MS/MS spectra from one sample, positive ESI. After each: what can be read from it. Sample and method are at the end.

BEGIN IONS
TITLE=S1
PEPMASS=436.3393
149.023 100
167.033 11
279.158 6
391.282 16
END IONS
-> Ion formula probably C26H46NO4+. A better scan would help confirm this. Estimated probability 0.78. Retention time: 9.6 min.
Annotated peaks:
m/z 391.282 C24H39O4+ (C2H7N lost)
m/z 279.158 C16H23O4+
m/z 167.033 C8H7O4+
m/z 149.023 C8H5O3+
Chance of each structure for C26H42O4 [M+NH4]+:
Dinonyl phthalate, CCCCCCCCCOC(=O)c1ccccc1C(=O)OCCCCCCCCC (0.08)
Octyl decyl phthalate, CCCCCCCCCCOC(=O)c1ccccc1C(=O)OCCCCCCCC (0.04)
1-O-heptyl 2-O-undecyl benzene-1,2-dicarboxylate, CCCCCCCCCCCOC(=O)c1ccccc1C(=O)OCCCCCCC (0.03)
not listed (0.85)

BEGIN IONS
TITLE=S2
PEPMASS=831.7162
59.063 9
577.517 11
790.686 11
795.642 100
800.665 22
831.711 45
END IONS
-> The ion is C51H95N2O6+. Another ion of the same compound would help confirm this. Much of the strong signal is not assigned to this ion. Retention time: 9.7 min.

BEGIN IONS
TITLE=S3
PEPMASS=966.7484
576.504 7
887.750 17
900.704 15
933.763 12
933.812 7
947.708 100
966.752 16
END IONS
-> Ion formula probably C63H100NO6+. A better scan would help confirm this. Much of the strong signal is not assigned to this ion. Retention time: 9.8 min.

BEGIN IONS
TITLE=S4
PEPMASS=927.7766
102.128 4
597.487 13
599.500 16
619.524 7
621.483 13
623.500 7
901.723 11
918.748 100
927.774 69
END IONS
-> The ion is C57H103N2O7+. Another ion of the same compound would help confirm this. Retention time: 9.8 min.

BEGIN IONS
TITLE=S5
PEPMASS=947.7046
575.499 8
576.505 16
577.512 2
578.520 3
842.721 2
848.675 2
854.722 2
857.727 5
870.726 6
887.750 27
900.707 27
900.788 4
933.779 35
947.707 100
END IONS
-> Ion formula probably C61H96NaO6+. Another ion of the same compound would help confirm this. Retention time: 9.8 min.

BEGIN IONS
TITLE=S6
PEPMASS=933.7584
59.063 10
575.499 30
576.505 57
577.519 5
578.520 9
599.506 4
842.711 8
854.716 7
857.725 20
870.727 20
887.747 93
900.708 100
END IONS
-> Ion formula probably C59H101N2O6+. Another ion of the same compound would help confirm this. Retention time: 9.8 min.

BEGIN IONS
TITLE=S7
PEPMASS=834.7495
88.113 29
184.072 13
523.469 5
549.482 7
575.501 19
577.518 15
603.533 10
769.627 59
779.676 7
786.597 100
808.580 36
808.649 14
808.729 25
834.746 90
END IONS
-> Ion formula probably C52H100NO6+. Much of the strong signal is not assigned to this ion. Retention time: 9.6 min.

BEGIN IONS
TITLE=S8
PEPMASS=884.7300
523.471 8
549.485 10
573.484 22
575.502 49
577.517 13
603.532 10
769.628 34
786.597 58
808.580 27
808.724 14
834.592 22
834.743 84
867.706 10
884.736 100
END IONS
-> Ion formula probably C55H98NO7+. Another ion of the same compound would help confirm this. Retention time: 9.6 min.

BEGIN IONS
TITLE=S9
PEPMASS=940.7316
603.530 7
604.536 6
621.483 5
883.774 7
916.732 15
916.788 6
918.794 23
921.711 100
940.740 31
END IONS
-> Ion formula probably C59H99NNaO6+. Another ion of the same compound would help confirm this. Estimated probability 0.56. Retention time: 9.7 min.
Annotated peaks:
m/z 940.740 precursor
m/z 604.536 C38H70NO4+

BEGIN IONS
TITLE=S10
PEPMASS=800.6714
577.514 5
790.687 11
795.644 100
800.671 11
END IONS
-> Ion formula probably C50H90NO6+. A better scan would help confirm this. Much of the strong signal is not assigned to this ion. Retention time: 9.7 min.

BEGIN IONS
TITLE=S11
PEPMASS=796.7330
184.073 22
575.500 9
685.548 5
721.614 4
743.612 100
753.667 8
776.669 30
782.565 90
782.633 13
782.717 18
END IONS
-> Ion formula probably C49H98NO6+. A better scan would help confirm this. Much of the strong signal is not assigned to this ion. Retention time: 9.6 min.

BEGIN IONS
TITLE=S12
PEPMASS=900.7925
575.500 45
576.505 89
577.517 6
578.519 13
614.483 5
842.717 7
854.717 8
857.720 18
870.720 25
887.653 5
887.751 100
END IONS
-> Ion formula probably C57H106NO6+. Much of the strong signal is not assigned to this ion. Retention time: 9.8 min.

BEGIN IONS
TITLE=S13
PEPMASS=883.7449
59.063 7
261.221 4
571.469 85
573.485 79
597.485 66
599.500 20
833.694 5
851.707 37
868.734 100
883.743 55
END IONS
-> The ion is C55H99N2O6+. Another ion of the same compound would help confirm this. Estimated probability 0.93. Retention time: 9.8 min.
Annotated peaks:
m/z 883.743 precursor
m/z 261.221 C18H29O+

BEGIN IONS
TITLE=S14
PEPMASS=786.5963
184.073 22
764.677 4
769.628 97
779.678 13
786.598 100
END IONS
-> Ion formula probably C44H85NO8P+. Retention time: 9.6 min.

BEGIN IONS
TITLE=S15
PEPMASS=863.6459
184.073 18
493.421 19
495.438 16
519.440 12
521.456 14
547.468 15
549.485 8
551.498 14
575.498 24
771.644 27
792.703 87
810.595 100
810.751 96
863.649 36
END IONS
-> The ion is C53H92KO6+. Likely class: Glycerolipids. Another ion of the same compound would help confirm this. Estimated probability 0.91. Retention time: 9.8 min.
Annotated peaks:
m/z 863.649 precursor
m/z 551.498 C37H68K+
m/z 549.485 C35H65O4+
m/z 521.456 C33H61O4+
m/z 519.440 C33H59O4+
m/z 495.438 C31H59O4+

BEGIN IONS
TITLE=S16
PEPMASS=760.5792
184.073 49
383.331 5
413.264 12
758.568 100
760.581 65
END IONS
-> The ion is C42H83NO8P+. Retention time: 9.6 min.

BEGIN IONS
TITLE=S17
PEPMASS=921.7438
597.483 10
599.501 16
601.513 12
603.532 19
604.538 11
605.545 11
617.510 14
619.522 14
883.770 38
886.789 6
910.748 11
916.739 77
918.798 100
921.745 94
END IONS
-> Ion formula probably C57H102NaO7+. Another ion of the same compound would help confirm this. Retention time: 9.7 min.

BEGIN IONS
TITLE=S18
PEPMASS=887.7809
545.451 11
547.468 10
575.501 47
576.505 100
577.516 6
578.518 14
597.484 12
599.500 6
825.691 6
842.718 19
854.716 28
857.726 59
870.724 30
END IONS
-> Ion formula probably C56H104NO6+. The selected precursor is its M+1 isotope peak. Retention time: 9.8 min.

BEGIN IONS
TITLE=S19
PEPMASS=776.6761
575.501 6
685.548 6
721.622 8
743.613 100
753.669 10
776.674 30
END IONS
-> Ion formula probably C48H90NO6+. Much of the strong signal is not assigned to this ion. Retention time: 9.6 min.

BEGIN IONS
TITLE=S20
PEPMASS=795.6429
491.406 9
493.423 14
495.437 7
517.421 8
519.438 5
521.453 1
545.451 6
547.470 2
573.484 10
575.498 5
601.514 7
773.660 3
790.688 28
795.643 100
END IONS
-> Ion formula probably C49H88NaO6+. Estimated probability 0.53. Retention time: 9.7 min.
Annotated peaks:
m/z 795.643 precursor
m/z 545.451 C33H62NaO4+

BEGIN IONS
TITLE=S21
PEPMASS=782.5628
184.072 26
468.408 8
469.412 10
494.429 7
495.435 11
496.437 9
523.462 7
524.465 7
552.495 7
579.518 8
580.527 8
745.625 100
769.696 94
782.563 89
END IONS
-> Ion formula probably C44H81NO8P+. A better scan would help confirm this. Retention time: 9.9 min.

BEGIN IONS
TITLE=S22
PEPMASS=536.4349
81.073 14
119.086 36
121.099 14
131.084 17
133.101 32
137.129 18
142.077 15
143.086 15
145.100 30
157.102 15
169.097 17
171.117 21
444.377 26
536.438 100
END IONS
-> By mass alone: 157.102 C12H13+, 143.086 C11H11+, 119.086 C9H11+. Retention time: 9.7 min.

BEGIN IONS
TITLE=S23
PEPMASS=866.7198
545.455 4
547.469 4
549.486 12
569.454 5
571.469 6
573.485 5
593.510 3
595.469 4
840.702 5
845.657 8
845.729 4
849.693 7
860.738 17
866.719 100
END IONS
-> The ion is C55H96NO6+. Likely class: Glycerolipids. Estimated probability 0.97. Retention time: 9.7 min.
Annotated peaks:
m/z 866.719 precursor
m/z 849.693 C55H93O6+ (NH3 lost)
m/z 840.702 C53H94NO6+ (C2H2 lost)
m/z 595.469 C39H63O4+
m/z 593.510 C37H69O5+
m/z 573.485 C37H65O4+
m/z 571.469 C37H63O4+
m/z 569.454 C37H61O4+
m/z 549.486 C35H65O4+
m/z 547.469 C35H63O4+
m/z 545.455 C35H61O4+

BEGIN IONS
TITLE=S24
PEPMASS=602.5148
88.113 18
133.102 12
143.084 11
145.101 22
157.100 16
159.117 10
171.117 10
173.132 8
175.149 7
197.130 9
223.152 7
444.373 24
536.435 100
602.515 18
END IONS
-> By mass alone: 171.117 C13H15+, 145.101 C11H13+, 88.113 C5H14N+. Retention time: 9.7 min.

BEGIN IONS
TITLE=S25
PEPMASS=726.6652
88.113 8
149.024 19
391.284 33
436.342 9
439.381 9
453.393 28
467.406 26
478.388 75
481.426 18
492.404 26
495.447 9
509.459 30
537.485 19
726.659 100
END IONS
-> Ion formula probably C44H88NO6+. A better scan would help confirm this. Estimated probability 0.69. Retention time: 9.6 min.
Annotated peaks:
m/z 726.659 precursor
m/z 537.485 C34H65O4+
m/z 509.459 C32H61O4+
m/z 481.426 C30H57O4+
m/z 467.406 C29H55O4+
m/z 453.393 C28H53O4+
m/z 439.381 C27H51O4+
m/z 391.284 C24H39O4+
m/z 149.024 C8H5O3+

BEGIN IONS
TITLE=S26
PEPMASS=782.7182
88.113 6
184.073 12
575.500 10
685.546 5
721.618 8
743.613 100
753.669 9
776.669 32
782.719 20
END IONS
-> Ion formula probably C48H96NO6+. Much of the strong signal is not assigned to this ion. Retention time: 9.6 min.

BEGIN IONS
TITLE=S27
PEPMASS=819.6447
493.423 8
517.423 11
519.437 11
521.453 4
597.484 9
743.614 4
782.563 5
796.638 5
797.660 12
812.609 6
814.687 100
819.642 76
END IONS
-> The ion is C51H88NaO6+. Another ion of the same compound would help confirm this. Much of the strong signal is not assigned to this ion. Retention time: 9.6 min.

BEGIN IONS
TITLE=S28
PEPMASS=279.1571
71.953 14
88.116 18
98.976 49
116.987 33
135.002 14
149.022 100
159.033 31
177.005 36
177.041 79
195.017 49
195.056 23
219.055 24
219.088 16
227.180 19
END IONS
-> Likely formula C16H22O4 ([M+H]+, ion C16H23O4+). Much of the strong signal is not assigned to this ion. Retention time: 9.6 min.

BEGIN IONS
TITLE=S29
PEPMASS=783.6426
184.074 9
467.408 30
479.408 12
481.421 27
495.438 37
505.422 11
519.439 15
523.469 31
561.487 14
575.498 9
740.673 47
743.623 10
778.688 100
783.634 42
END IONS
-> The ion is C48H88NaO6+. Likely class: Glycerolipids. Another ion of the same compound would help confirm this. Estimated probability 0.91. Retention time: 9.8 min.

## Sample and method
Run type: pooled QC
Project: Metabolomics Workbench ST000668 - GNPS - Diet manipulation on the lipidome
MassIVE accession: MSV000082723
